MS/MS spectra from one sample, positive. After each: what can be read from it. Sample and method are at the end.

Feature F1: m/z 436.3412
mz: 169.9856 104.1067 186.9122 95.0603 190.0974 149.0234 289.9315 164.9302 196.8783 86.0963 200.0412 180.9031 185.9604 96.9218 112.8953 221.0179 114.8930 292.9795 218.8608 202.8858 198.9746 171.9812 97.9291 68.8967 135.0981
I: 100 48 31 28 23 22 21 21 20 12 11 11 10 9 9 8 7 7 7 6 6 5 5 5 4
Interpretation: Tentative composition C26H46NO4+. This scan alone may not settle the call. Much of the strong signal is not assigned to this ion. Elutes at 0.2 min.

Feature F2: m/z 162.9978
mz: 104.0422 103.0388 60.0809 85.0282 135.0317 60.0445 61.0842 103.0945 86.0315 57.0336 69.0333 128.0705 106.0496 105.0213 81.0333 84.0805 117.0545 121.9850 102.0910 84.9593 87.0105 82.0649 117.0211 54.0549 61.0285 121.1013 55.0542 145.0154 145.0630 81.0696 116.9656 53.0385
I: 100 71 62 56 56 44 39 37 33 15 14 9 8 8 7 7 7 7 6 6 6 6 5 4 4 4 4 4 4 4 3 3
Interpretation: Likely inorganic or metal-containing ion. This scan alone may not settle the call. Confidence 0.78. Elutes at 0.2 min.

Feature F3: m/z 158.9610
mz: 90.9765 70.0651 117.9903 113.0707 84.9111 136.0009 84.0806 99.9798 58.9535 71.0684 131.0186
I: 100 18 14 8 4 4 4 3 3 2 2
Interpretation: Likely inorganic or metal-containing ion. This scan alone may not settle the call. Confidence 0.78. Elutes at 0.2 min.

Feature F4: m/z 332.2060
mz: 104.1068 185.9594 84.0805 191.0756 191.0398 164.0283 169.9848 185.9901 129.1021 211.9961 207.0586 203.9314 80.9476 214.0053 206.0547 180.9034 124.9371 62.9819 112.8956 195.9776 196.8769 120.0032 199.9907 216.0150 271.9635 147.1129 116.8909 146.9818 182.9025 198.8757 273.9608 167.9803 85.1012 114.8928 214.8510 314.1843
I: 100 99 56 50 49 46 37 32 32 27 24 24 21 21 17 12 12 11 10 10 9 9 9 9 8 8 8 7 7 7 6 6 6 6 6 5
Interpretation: Low-mass fragments fit 147.1129 C6H15N2O2+, 129.1021 C6H13N2O+, 104.1068 C5H14NO+, 85.1012 C6H13+, 84.0805 C5H10N+. Often a marker: 104.1068 (choline), 84.0805 (lysine or pipecolate immonium); isomers are possible. Formula: undetermined. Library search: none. Elutes at 0.2 min.

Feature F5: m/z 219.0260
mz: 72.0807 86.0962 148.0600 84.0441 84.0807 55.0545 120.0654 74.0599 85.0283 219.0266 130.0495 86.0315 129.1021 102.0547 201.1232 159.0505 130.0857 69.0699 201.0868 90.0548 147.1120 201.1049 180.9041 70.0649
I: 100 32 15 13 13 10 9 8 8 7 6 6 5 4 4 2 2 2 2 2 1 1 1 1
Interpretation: Low-mass fragments fit 130.0495 C5H8NO3+, 85.0283 C4H5O2+, 84.0441 C4H6NO+, 74.0599 C3H8NO+. Formula: undetermined. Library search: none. Elutes at 0.3 min.

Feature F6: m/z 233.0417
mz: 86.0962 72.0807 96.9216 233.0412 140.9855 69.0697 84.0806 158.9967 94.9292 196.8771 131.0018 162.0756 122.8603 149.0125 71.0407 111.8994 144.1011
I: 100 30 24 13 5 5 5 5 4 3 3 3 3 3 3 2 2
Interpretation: Low-mass fragments fit 72.0807 C4H10N+. Formula: undetermined. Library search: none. Elutes at 0.3 min.

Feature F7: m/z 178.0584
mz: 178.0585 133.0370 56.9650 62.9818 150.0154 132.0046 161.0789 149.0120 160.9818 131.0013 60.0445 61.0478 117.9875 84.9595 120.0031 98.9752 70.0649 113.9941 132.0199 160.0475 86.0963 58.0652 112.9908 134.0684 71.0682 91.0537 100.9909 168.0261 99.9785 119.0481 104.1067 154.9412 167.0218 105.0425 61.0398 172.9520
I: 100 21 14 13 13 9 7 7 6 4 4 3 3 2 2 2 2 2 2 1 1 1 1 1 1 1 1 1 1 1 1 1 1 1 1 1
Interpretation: Ion formula C6H9N3NaO2+; adduct and structure open. This scan alone may not settle the call. Elutes at 0.3 min.

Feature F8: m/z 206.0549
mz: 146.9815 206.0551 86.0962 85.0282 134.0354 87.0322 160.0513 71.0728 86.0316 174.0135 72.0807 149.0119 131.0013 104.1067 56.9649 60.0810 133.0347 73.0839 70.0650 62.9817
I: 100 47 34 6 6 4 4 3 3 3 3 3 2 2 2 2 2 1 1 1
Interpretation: Likely Phosphocholine, C[N+](C)(C)CCOP(=O)([O-])O (C5H14NO4P, [M+Na]+). Class: Organic phosphoric acids and derivatives. Confidence 0.89. Elutes at 0.3 min.
Candidates for C5H14NO4P [M+Na]+, with the chance of each: 89% Phosphocholine, C[N+](C)(C)CCOP(=O)([O-])O; 11% something else
Assigned peaks: 86.0962 C5H12N+; 146.9815 C2H5NaO4P+; 206.0551 precursor

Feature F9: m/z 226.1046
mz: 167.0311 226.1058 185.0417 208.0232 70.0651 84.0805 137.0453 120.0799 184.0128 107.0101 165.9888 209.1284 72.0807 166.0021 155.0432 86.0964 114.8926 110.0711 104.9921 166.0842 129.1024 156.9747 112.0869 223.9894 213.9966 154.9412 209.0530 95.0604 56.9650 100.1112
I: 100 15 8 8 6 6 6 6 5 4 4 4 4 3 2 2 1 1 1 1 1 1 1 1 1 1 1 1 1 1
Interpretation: [M+Na]+ of C9H17NO4; best candidate, uncertain: Acetylcarnitine, CC(=O)OC(CC(=O)O)C[N+](C)(C)C. Confidence 0.62. Elutes at 0.3 min.
Candidates for C9H18NO4 [M+Na]+, with the chance of each: 62% Acetylcarnitine, CC(=O)OC(CC(=O)O)C[N+](C)(C)C; 38% something else
Assigned peaks: 70.0651 C4H8N+; 84.0805 C5H10N+; 120.0799 C8H10N+; 167.0311 C6H8NaO4+; 226.1058 precursor

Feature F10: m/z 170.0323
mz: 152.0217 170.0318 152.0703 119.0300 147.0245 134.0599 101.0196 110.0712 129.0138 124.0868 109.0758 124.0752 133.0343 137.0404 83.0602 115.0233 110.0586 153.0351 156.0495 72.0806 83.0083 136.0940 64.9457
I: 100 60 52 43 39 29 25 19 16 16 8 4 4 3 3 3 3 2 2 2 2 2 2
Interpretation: Tentative composition C4H9KN3O2+. This ion alone may not settle the call. Elutes at 0.3 min.

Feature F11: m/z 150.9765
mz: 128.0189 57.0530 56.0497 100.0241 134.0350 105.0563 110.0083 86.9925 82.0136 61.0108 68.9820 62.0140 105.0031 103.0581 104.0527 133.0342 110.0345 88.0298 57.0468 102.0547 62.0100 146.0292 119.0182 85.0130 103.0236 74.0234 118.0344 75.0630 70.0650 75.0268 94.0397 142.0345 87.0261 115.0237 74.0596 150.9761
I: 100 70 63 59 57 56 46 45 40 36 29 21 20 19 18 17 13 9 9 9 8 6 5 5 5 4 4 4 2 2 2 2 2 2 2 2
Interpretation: Formula: undetermined. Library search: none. Elutes at 0.3 min.

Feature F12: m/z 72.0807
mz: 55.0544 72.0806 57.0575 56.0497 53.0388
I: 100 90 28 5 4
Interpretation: Ion formula C4H10N+; adduct and structure open. Confidence 1.00. Elutes at 0.3 min.
Assigned peaks: 55.0544 C4H7+; 56.0497 C3H6N+; 72.0806 precursor

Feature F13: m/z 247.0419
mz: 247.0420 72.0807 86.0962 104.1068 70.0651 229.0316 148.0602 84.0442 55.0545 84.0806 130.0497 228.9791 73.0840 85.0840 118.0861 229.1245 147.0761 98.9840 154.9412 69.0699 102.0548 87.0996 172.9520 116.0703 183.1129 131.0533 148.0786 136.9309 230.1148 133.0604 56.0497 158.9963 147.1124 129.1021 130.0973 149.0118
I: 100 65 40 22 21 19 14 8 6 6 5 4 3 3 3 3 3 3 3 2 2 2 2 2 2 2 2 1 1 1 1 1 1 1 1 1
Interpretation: Mass differences fit H2O to 229.0316. Low-mass fragments fit 84.0442 C4H6NO+. Tentative formulas, best first: C5H15N2O5S2+ (74% of fragment height). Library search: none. Elutes at 0.3 min.

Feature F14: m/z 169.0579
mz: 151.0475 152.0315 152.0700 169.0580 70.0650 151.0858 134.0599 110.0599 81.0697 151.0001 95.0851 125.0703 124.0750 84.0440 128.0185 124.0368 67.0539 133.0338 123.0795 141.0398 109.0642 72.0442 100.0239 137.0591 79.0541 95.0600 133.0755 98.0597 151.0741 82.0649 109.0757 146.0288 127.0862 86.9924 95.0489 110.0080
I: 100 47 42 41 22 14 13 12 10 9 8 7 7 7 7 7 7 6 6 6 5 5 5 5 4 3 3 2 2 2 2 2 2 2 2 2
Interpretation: C5H10N2NaO3+; most likely C5H10N2O3 as [M+Na]+. No structure assigned. This scan alone may not settle the call. Confidence 0.84. Elutes at 0.3 min.
Candidates for C5H10N2O3 [M+Na]+, with the chance of each: 35% Glutamine, NC(=O)CCC(N)C(=O)O; 65% something else
Assigned peaks: 67.0539 C5H7+; 70.0650 C4H8N+; 72.0442 C3H6NO+; 84.0440 C4H6NO+; 124.0368 C4H7NNaO2+; 151.0475 C5H8N2NaO2+; 152.0315 C5H7NNaO3+; 169.0580 precursor

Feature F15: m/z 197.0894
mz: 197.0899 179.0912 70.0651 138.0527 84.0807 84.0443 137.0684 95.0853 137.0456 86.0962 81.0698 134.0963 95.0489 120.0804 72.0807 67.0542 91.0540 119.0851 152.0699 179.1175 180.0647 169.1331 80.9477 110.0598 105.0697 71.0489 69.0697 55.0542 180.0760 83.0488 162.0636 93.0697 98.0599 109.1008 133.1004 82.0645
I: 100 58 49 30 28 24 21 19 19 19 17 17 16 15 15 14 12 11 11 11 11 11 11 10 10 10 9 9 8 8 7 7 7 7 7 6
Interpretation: C7H14N2NaO3+; most likely C7H14N2O3 as [M+Na]+. No structure assigned. Class: Carboxylic acids and derivatives. This ion alone may not settle the call. Confidence 0.91. Elutes at 0.3 min.
Assigned peaks: 55.0542 C4H7+; 67.0542 C5H7+; 69.0697 C5H9+; 70.0651 C4H8N+; 71.0489 C4H7O+; 72.0807 C4H10N+; 81.0698 C6H9+; 82.0645 C5H8N+; 83.0488 C5H7O+; 84.0443 C4H6NO+; 84.0807 C5H10N+; 86.0962 C5H12N+; 91.0540 C7H7+; 93.0697 C7H9+; 95.0489 C6H7O+; 95.0853 C7H11+; 98.0599 C5H8NO+; 110.0598 C6H8NO+; 137.0684 C5H10N2NaO+; 138.0527 C5H9NNaO2+; 197.0899 precursor

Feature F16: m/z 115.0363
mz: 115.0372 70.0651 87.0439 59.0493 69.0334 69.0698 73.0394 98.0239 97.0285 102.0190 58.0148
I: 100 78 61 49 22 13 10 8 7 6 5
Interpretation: Low-mass fragments fit 73.0394 C2H5N2O+, 59.0493 C3H7O+. Formula: undetermined. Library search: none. Elutes at 0.4 min.

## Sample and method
Organism: Mus musculus
Instrument: Q Exactive
This injection: material: stomach tissue; health: uninfected; method: C8 reverse phase, positive ESI, Q Exactive Plus, ddMS2; time: 89 days; stomach position: middle
Title: Mice GIMap Stomach Positive
Accession: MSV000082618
